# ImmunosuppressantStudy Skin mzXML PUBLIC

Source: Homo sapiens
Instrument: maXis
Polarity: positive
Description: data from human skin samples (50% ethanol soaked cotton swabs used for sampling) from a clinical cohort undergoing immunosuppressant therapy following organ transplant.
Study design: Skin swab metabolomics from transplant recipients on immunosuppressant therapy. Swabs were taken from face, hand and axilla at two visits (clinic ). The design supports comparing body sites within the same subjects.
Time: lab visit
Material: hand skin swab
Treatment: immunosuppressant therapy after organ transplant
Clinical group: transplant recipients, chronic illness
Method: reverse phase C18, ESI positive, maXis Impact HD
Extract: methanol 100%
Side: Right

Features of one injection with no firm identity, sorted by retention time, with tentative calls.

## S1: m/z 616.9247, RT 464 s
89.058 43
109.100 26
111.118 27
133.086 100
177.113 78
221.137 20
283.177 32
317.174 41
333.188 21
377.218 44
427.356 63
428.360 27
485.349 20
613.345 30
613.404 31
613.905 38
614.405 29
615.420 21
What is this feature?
Small ions: 133.086 C6H13O3+. Possible markers: 133.086 (polyethylene glycol unit).

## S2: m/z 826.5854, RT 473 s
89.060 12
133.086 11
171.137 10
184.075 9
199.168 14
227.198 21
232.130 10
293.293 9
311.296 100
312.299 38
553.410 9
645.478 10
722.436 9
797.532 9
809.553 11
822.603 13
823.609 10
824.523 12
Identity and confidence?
Small ions: 89.060 C4H9O2+.

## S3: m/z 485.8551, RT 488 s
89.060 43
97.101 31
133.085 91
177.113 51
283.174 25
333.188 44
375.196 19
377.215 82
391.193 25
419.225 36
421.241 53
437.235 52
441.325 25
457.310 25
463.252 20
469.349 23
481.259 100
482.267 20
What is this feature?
Small ions: 97.101 C7H13+, 89.060 C4H9O2+. Possible markers: 89.060 (polyethylene glycol unit).

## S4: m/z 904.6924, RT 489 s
89.059 36 C4H9O2+
117.091 11 C6H13O2+
131.071 8 C6H11O3+
133.086 100 C6H13O3+
161.117 14 C8H17O3+
175.094 14
177.112 82 C8H17O4+
221.138 18 C10H21O5+
239.149 8 C10H23O6+
253.288 18 C18H37+
265.165 11 C12H25O6+
297.314 9 C20H41O+
309.190 9 C14H29O7+
341.341 27 C22H45O2+
385.365 13 C24H49O3+
887.664 23 C46H95O15+ (loss of NH3)
888.669 9
904.692 100 C46H98NO15+ precursor
Best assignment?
Tentatively CCCCCCCCCCCCCCCCCCOCCOCCOCCOCCOCCOCCOCCOCCOCCOCCOCCOCCOCCOCCO or a related isomer (C46H94O15, [M+NH4]+). (p = 0.51).
Structure candidates for C46H94O15 [M+NH4]+, most likely first: CCCCCCCCCCCCCCCCCCOCCOCCOCCOCCOCCOCCOCCOCCOCCOCCOCCOCCOCCOCCO 35%; none of these 65%

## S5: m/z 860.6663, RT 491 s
89.059 30 C4H9O2+
117.090 14
131.067 12
133.086 100 C6H13O3+
141.167 12
175.096 13 C8H15O4+
177.112 69 C8H17O4+
183.212 11 C13H27+
221.138 18 C10H21O5+
253.291 17 C18H37+
265.163 17 C12H25O6+
283.175 18 C12H27O7+
309.191 11 C14H29O7+
341.339 25
385.367 21 C24H49O3+
843.636 31 C44H91O14+ (loss of NH3)
844.645 19
860.668 79 C44H94NO14+ precursor
What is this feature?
C44H94NO14+; most likely C44H90O14 as [M+NH4]+. No structure assigned. (p = 0.72).
Structure candidates for C44H90O14 [M+NH4]+, most likely first: CCCCCCCCCCCCCCCCCCOCCOCCOCCOCCOCCOCCOCCOCCOCCOCCOCCOCCOCCO 33%; none of these 67%

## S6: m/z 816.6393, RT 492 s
89.059 39 C4H9O2+
117.090 16 C6H13O2+
127.150 7
133.085 100 C6H13O3+
134.091 9
155.180 7 C11H23+
177.112 65 C8H17O4+
221.138 17 C10H21O5+
253.289 13 C18H37+
265.164 8 C12H25O6+
297.317 8 C20H41O+
309.190 9 C14H29O7+
327.201 8 C14H31O8+
341.339 15
385.366 15 C24H49O3+
799.614 21 C42H87O13+ (loss of NH3)
800.615 9
816.640 59 C42H90NO13+ precursor
Best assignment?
Tentatively CCCCCCCCCCCCCCCCCCOCCOCCOCCOCCOCCOCCOCCOCCOCCOCCOCCOCCO or a related isomer (C42H86O13, [M+NH4]+). (p = 0.52).
Structure candidates for C42H86O13 [M+NH4]+, most likely first: CCCCCCCCCCCCCCCCCCOCCOCCOCCOCCOCCOCCOCCOCCOCCOCCOCCOCCO 40%; CC(CCC(COCCOCCOCCOCCOCCOCCOCCOCCOCCOCCOCCOCCO)C(C)CC(C)(C)C)CC(C)(C)C 3%; none of these 57%

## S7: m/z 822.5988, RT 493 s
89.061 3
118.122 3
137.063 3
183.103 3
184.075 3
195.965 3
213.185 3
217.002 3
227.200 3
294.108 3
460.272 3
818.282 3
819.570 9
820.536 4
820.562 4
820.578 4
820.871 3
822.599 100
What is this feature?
Small ions: 118.122 C6H16NO+, 89.061 C4H9O2+. Possible markers: 89.061 (polyethylene glycol unit).

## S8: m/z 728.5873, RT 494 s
89.059 62
97.100 14 C7H13+
117.090 14 C6H13O2+
133.085 100
177.112 73
197.228 11
221.139 23
253.289 11 C18H37+
265.165 10 C12H25O6+
283.177 9 C12H27O7+
297.316 10 C20H41O+
341.339 32
353.221 12 C19H31NO5+•
385.366 19 C24H49O3+
459.282 15 C20H43O11+
711.562 33 C38H79O11+ (loss of NH3)
712.557 13 C37H78NO11+ (loss of CH4)
728.585 43 C38H82NO11+ precursor
What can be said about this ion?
Tentatively CCCCCCCCCCCCCCCCCCOCCOCCOCCOCCOCCOCCOCCOCCOCCOCCO or a related isomer (C38H78O11, [M+NH4]+). (p = 0.52).
Structure candidates for C38H78O11 [M+NH4]+, most likely first: CCCCCCCCCCCCCCCCCCOCCOCCOCCOCCOCCOCCOCCOCCOCCOCCO 38%; none of these 62%

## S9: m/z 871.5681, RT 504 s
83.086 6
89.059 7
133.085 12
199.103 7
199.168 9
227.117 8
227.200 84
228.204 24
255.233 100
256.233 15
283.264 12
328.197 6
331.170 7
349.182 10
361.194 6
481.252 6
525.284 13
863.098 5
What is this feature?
Small ions: 89.059 C4H9O2+, 83.086 C6H11+.

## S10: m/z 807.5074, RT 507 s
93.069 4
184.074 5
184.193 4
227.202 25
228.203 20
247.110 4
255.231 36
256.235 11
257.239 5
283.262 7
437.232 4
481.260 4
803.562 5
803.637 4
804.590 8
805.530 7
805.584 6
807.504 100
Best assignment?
Small ions: 93.069 C7H9+.

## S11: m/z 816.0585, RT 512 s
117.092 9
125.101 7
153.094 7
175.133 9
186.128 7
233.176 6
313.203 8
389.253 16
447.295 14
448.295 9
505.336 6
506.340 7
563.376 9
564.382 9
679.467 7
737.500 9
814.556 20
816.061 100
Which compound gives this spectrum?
Small ions: 117.092 C6H13O2+.

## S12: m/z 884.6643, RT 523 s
89.058 4
112.072 3
177.111 4
199.168 4
221.132 3
227.201 100 C14H27O2+
228.204 17
229.204 4
255.229 8
272.239 4
283.262 5 C18H35O2+
315.253 3
359.292 3
395.295 3
483.190 3
559.508 7
813.357 3
884.665 6 C46H94NO14+ precursor
Annotation?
Ion formula probably C46H94NO14+. (p = 0.56)

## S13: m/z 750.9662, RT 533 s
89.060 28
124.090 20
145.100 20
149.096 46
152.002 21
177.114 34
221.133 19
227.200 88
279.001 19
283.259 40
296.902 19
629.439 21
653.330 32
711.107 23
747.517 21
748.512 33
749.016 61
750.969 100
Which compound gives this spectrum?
Small ions: 89.060 C4H9O2+. Possible markers: 89.060 (polyethylene glycol unit).

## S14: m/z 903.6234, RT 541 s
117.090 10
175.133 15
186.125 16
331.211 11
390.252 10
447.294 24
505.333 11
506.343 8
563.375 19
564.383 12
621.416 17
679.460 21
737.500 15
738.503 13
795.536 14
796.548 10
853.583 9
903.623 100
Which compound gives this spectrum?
Unknown.

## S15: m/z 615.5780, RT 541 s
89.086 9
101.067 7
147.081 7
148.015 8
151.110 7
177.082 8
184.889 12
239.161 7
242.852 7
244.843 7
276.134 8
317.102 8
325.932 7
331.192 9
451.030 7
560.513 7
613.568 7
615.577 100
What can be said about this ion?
Ion formula C38H76N2NaO2+; adduct and structure open. This ion alone may not settle the call.

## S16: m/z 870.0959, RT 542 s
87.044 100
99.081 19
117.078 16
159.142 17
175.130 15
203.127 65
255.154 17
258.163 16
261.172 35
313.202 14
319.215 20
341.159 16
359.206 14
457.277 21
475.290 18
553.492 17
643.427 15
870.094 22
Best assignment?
Small ions: 99.081 C6H11O+, 87.044 C4H7O2+.

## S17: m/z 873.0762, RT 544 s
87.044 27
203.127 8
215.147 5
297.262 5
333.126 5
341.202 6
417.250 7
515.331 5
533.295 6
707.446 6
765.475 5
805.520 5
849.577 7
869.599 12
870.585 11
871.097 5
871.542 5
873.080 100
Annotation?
Small ions: 87.044 C4H7O2+.

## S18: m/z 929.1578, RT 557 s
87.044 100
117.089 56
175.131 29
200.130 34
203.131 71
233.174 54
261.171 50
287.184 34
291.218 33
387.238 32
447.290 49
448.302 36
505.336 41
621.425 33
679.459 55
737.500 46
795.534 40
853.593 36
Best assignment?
Small ions: 87.044 C4H7O2+.

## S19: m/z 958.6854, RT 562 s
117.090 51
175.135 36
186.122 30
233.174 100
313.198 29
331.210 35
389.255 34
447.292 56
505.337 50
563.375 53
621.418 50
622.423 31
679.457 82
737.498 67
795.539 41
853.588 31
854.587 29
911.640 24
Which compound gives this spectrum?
No confident match or formula.

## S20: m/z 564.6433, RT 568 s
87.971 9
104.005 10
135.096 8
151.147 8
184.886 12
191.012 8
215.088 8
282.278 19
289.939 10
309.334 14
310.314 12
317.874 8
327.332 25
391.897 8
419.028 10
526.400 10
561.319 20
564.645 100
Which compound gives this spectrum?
Ion formula probably C39H82N+. This scan alone may not settle the call.

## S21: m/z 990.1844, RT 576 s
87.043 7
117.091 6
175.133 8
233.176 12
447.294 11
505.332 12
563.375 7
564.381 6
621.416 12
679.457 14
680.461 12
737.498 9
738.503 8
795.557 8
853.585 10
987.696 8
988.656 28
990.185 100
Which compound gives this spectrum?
Small ions: 117.091 C6H13O2+, 87.043 C4H7O2+.

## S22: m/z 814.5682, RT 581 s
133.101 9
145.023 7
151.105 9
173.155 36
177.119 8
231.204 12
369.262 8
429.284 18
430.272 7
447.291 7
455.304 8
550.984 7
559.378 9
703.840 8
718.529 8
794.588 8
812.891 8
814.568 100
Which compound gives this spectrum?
Small ions: 173.155 C10H21O2+, 133.101 C10H13+.

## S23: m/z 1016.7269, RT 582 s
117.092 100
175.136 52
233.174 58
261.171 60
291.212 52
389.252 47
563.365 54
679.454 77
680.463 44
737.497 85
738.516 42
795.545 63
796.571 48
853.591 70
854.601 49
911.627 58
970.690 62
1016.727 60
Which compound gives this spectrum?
Mass differences fit C2H6O to 970.690.
